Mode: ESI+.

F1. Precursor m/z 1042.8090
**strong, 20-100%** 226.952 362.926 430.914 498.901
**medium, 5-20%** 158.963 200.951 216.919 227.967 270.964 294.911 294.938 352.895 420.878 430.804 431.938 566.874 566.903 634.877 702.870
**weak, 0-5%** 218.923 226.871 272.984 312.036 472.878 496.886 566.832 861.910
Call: Likely salt cluster ion: C15H11O26F6Na14+. Confidence 0.94. It comes off at 10.4 min.

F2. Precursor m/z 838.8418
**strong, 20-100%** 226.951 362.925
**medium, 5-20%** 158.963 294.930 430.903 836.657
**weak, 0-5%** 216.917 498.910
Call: Likely salt cluster ion: C12H8O20F6Na11+. This scan alone may not settle the call. Confidence 0.88. It comes off at 10.5 min.

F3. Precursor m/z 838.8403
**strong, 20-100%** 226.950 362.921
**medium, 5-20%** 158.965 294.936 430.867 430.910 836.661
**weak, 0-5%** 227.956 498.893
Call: Likely salt cluster ion: C12H8O20F6Na11+. Confidence 0.89. It comes off at 10.5 min.

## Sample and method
Source given for the study: animalia
MS platform: maXis
Preparation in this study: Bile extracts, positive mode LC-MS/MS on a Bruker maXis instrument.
Method: positive mode LC-MS/MS, maXis
Material: bile
Title: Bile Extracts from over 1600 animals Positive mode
Tags: Bile Acids, Animals, Bile Salts
